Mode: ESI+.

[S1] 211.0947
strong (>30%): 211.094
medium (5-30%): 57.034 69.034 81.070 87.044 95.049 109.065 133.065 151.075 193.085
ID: Neutral losses: H2O to 193.085. Fragments with one fitting formula: 87.044 C4H7O2+, 81.070 C6H9+, 69.034 C4H5O+, 57.034 C3H5O+. It comes off at 1.1 min.

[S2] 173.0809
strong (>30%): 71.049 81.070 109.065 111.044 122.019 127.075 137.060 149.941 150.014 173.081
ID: Likely formula C8H12O4 ([M+H]+, ion C8H13O4+). This scan alone may not settle the call. It comes off at 1.3 min.
Assigned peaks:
71.049 C4H7O+ loss of C4H6O3
81.070 C6H9+ loss of C2H4O4
109.065 C7H9O+ loss of CH2O2 + H2O
111.044 C6H7O2+ loss of C2H6O2
127.075 C7H11O2+ loss of CH2O2
137.060 C8H9O2+ loss of 2 H2O
173.081 precursor

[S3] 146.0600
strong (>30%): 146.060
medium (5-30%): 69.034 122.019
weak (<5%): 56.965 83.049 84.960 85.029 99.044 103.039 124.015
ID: Best ion formula, uncertain: C9H8NO+. This scan alone may not settle the call. It comes off at 1.1 min.

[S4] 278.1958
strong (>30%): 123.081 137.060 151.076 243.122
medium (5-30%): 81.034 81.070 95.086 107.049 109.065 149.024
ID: Best ion formula, uncertain: C13H28NO5+. This ion alone may not settle the call. It comes off at 1.4 min.
Assigned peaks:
81.034 C5H5O+ loss of C8H23NO4
81.070 C6H9+ loss of C7H19NO5
95.086 C7H11+ loss of C6H17NO5
107.049 C7H7O+ loss of C6H21NO4
109.065 C7H9O+ loss of C6H19NO4
123.081 C8H11O+ loss of C5H17NO4
137.060 C8H9O2+ loss of C5H19NO3
151.076 C9H11O2+ loss of C4H17NO3

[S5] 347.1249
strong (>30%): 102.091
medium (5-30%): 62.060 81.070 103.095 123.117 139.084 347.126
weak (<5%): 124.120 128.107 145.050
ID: Fragments with one fitting formula: 123.117 C9H15+, 81.070 C6H9+, 62.060 C2H8NO+. It comes off at 1.1 min.

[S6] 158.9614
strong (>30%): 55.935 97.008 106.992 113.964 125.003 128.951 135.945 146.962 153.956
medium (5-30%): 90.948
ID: Likely inorganic or metal-containing ion. It comes off at 1.5 min.

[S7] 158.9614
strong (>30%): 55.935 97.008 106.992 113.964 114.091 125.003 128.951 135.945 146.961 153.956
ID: Likely inorganic or metal-containing ion. It comes off at 1.1 min.

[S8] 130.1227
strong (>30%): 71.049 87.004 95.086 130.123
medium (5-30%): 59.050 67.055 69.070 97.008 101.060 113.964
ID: Ion formula C7H16NO+; adduct and structure open. This scan alone may not settle the call. It comes off at 1.2 min.
Assigned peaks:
59.050 C3H7O+ loss of C4H9N
67.055 C5H7+ loss of C2H9NO
69.070 C5H9+ loss of C2H7NO
71.049 C4H7O+ loss of C3H9N
95.086 C7H11+ loss of H2O + NH3
130.123 precursor

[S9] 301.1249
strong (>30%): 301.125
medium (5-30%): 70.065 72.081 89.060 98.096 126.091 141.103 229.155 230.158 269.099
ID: Neutral losses: CH4O to 269.099. Fragments with one fitting formula: 98.096 C6H12N+, 89.060 C4H9O2+, 72.081 C4H10N+, 70.065 C4H8N+. Commonly read as 89.060 (polyethylene glycol unit), 70.065 (proline immonium), though other structures fit. It comes off at 1.1 min.

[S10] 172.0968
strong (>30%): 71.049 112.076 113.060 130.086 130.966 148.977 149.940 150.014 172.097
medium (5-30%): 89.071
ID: Ion formula C8H14NO3+; adduct and structure open. It comes off at 1.2 min.

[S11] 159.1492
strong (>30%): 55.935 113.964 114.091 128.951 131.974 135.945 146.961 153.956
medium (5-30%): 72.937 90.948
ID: Likely inorganic or metal-containing ion. It comes off at 1.1 min.

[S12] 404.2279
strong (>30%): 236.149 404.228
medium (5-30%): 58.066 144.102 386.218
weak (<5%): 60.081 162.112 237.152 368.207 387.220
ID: Best ion formula, uncertain: C20H30N5O4+. This scan alone may not settle the call. It comes off at 1.4 min.
Assigned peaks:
58.066 C3H8N+
144.102 C7H14NO2+
236.149 C11H18N5O+ loss of C9H12O3
368.207 C20H26N5O2+ loss of 2 H2O
386.218 C20H28N5O3+ loss of H2O
404.228 precursor

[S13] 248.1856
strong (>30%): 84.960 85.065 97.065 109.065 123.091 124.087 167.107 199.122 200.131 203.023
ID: Best ion formula, uncertain: C12H26NO4+. It comes off at 1.3 min.
Assigned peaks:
85.065 C5H9O+ loss of C7H17NO3
97.065 C6H9O+ loss of C6H17NO3
109.065 C7H9O+ loss of C5H17NO3
167.107 C10H15O2+ loss of C2H11NO2

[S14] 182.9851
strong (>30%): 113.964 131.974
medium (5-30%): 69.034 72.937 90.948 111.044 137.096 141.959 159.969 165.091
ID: Likely iron adduct ion: FeC5H7N2O2+. This scan alone may not settle the call. It comes off at 1.1 min.

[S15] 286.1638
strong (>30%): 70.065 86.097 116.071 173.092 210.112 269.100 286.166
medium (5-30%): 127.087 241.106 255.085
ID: Best ion formula, uncertain: C14H24NO5+. This scan alone may not settle the call. It comes off at 1.1 min.
Assigned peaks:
70.065 C4H8N+
86.097 C5H12N+
116.071 C5H10NO2+ loss of C9H14O3
210.112 C11H16NO3+ loss of C3H8O2
241.106 C12H17O5+ loss of C2H7N
286.166 precursor

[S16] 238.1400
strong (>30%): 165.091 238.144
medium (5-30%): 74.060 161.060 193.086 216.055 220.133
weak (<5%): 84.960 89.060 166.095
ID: Fragments with one fitting formula: 89.060 C4H9O2+, 74.060 C3H8NO+. It comes off at 1.1 min.

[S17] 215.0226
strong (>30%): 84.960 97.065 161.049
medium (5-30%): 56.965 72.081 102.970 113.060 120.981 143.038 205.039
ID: No confident match or formula. It comes off at 1.2 min.

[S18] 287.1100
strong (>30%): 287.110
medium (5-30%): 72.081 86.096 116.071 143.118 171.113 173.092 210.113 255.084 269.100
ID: Neutral losses: H2O to 269.100, CH4O to 255.084. Fragments with one fitting formula: 116.071 C5H10NO2+, 86.096 C5H12N+, 72.081 C4H10N+. Commonly read as 86.096 (leucine or isoleucine immonium), though other structures fit. It comes off at 1.2 min.

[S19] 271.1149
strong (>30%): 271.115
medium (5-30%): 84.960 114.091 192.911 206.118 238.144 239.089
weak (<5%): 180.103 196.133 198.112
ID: Neutral losses: CH4O to 239.089. It comes off at 1.1 min.

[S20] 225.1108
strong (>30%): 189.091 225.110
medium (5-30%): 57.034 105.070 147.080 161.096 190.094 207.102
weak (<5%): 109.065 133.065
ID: Neutral losses: H2O to 207.102, 2 H2O to 189.091, CH2O2 + H2O to 161.096. Ranked ion formulas (unconfirmed): C12H17O4+ (score 0.85, explains 96%). The first would be C12H16O4 as [M+H]+. If C12H17O4+: main product ions: 207.102 C12H15O3+, 189.091 C12H13O2+, 161.096 C11H13O+, 147.080 C10H11O+, 133.065 C9H9O+, 109.065 C7H9O+, 105.070 C8H9+, 57.034 C3H5O+. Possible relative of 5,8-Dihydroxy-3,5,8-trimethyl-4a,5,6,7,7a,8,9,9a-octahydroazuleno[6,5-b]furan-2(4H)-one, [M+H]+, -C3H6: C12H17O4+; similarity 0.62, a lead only. It comes off at 1.1 min.

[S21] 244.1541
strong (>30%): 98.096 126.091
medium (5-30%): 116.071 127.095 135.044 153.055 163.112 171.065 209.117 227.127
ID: Best ion formula, uncertain: C12H22NO4+. It comes off at 1.2 min.
Assigned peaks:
98.096 C6H12N+ loss of C6H10O4
116.071 C5H10NO2+ loss of C7H12O2
126.091 C7H12NO+ loss of C5H10O3
163.112 C11H15O+ loss of CH7NO3
171.065 C8H11O4+ loss of C4H11N
209.117 C12H17O3+ loss of H2O + NH3
227.127 C12H19O4+ loss of NH3

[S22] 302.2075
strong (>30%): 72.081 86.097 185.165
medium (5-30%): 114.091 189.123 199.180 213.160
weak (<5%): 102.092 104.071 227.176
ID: [M+H]+ of C14H27N3O4; a weak lead is Ile-Val-Ala, CCC(C)C(N)C(=O)NC(C(=O)NC(C)C(=O)O)C(C)C or something close to it. It comes off at 1.0 min.
Structure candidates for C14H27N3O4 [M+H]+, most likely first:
Ile-Val-Ala, CCC(C)C(N)C(=O)NC(C(=O)NC(C)C(=O)O)C(C)C: 24%
Val-Ile-Ala, CCC(C)C(NC(=O)C(N)C(C)C)C(=O)NC(C)C(=O)O: 4%
Leu-Val-Ala, CC(C)CC(N)C(=O)NC(C(=O)NC(C)C(=O)O)C(C)C: 3%
other: 69%
Assigned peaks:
72.081 C4H10N+
86.097 C5H12N+
102.092 C5H12NO+
114.091 C6H12NO+ loss of C8H16N2O3
185.165 C10H21N2O+ loss of C4H7NO3
189.123 C8H17N2O3+ loss of C6H11NO
199.180 C11H23N2O+ loss of C3H5NO3
213.160 C11H21N2O2+ loss of C3H7NO2

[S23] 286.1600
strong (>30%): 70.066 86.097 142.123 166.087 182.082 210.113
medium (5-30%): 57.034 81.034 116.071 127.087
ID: Fragments with one fitting formula: 116.071 C5H10NO2+, 86.097 C5H12N+, 81.034 C5H5O+, 70.066 C4H8N+, 57.034 C3H5O+. Commonly read as 86.097 (leucine or isoleucine immonium), 70.066 (proline immonium), though other structures fit. It comes off at 1.5 min.

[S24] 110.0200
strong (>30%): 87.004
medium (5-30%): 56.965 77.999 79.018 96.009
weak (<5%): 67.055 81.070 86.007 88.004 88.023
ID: Likely magnesium adduct ion: MgC2H4N3O+. This scan alone may not settle the call. It comes off at 1.3 min.

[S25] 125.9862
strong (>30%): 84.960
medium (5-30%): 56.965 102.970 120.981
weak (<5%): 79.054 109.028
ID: Likely calcium adduct ion: CaC3H4NO2+. It comes off at 1.2 min.

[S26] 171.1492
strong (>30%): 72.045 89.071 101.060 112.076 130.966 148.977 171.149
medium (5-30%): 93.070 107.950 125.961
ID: Ion formula C9H19N2O+; adduct and structure open. This scan alone may not settle the call. Some main peaks are unassigned, so the spectrum may be mixed. It comes off at 1.1 min.

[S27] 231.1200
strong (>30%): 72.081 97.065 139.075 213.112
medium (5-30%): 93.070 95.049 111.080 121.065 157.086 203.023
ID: Best ion formula, uncertain: C9H20NaO5+. This ion alone may not settle the call. It comes off at 1.2 min.
Assigned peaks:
93.070 C7H9+ loss of C2H11NaO5
95.049 C6H7O+ loss of C3H13NaO4
97.065 C6H9O+ loss of C3H11NaO4
111.080 C7H11O+ loss of C2H9NaO4
121.065 C8H9O+ loss of CH11NaO4
139.075 C8H11O2+ loss of CH9NaO3
157.086 C8H13O3+ loss of CH7NaO2

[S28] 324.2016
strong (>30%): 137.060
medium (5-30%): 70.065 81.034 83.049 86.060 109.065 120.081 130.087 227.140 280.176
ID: Best ion formula, uncertain: C14H30NO7+. This ion alone may not settle the call. It comes off at 1.2 min.
Assigned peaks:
70.065 C4H8N+
81.034 C5H5O+
83.049 C5H7O+
86.060 C4H8NO+
109.065 C7H9O+
120.081 C8H10N+
130.087 C6H12NO2+ loss of C8H18O5
137.060 C8H9O2+ loss of C6H21NO5
280.176 C12H26NO6+ loss of C2H4O

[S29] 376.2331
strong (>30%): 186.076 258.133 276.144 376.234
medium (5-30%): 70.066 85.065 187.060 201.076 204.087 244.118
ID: Ranked ion formulas (unconfirmed): C18H34NO7+ (score 0.72, explains 100%). If C18H34NO7+: peaks explained: 276.144 C12H22NO6+, 258.133 C12H20NO5+, 244.118 C11H18NO5+, 204.087 C8H14NO5+, 201.076 C9H13O5+, 187.060 C8H11O5+, 186.076 C8H12NO4+, 85.065 C5H9O+. It comes off at 1.2 min.

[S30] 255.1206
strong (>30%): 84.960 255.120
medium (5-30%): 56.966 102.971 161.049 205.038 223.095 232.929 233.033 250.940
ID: Best ion formula, uncertain: C11H20NaO5+. This spectrum alone may not be enough to confirm it. Some main peaks are unassigned, so the spectrum may be mixed. It comes off at 1.2 min.

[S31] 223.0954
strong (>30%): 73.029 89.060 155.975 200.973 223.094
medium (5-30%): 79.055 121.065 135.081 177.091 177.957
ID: Fragments with one fitting formula: 135.081 C9H11O+, 89.060 C4H9O2+, 79.055 C6H7+, 73.029 C3H5O2+. Commonly read as 89.060 (polyethylene glycol unit), though other structures fit. It comes off at 1.2 min.

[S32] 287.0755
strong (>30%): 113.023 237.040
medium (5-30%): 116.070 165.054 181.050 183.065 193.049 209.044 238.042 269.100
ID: Best ion formula, uncertain: C12H15O8+. It comes off at 1.3 min.
Assigned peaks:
113.023 C5H5O3+ loss of C7H10O5
165.054 C9H9O3+ loss of C3H6O5
181.050 C9H9O4+ loss of C3H6O4
183.065 C9H11O4+ loss of C3H4O4
193.049 C10H9O4+ loss of C2H6O4
209.044 C10H9O5+ loss of C2H6O3
237.040 C11H9O6+ loss of CH6O2

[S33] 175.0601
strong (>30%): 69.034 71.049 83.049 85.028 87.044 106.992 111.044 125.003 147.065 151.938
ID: Ion formula C7H11O5+; adduct and structure open. It comes off at 1.1 min.
Structure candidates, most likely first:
O=COC1COC2C(O)COC12 as [M+H]+: 29%
O=COC(CO)C1OCC(O)C1O as [M+H-H2O]+: 6%
[2-(3,4-dihydroxyoxolan-2-yl)-2-hydroxyethyl] formate, O=COCC(O)C1OCC(O)C1O as [M+H-H2O]+: 3%
other: 62%
Assigned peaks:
69.034 C4H5O+ loss of C3H6O4
71.049 C4H7O+ loss of C3H4O4
83.049 C5H7O+ loss of C2H4O4
85.028 C4H5O2+ loss of C3H6O3
87.044 C4H7O2+ loss of C3H4O3
111.044 C6H7O2+ loss of CH2O2 + H2O
147.065 C6H11O4+ loss of CO

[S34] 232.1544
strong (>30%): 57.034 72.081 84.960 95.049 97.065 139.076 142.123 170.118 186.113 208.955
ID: Best ion formula, uncertain: C11H22NO4+. It comes off at 1.3 min.
Assigned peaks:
57.034 C3H5O+ loss of C8H17NO3
72.081 C4H10N+ loss of C7H12O4
95.049 C6H7O+ loss of C5H15NO3
97.065 C6H9O+ loss of C5H13NO3
139.076 C8H11O2+ loss of C3H11NO2
142.123 C8H16NO+ loss of C3H6O3
170.118 C9H16NO2+ loss of C2H6O2
186.113 C9H16NO3+ loss of C2H6O

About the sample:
Source given for the study: environmental samples
Instrument: Q Exactive
Preparation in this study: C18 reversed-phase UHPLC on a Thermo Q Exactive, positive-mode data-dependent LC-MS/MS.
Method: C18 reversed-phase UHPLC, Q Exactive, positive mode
Data set: EMP 500 Metabolomics
Repository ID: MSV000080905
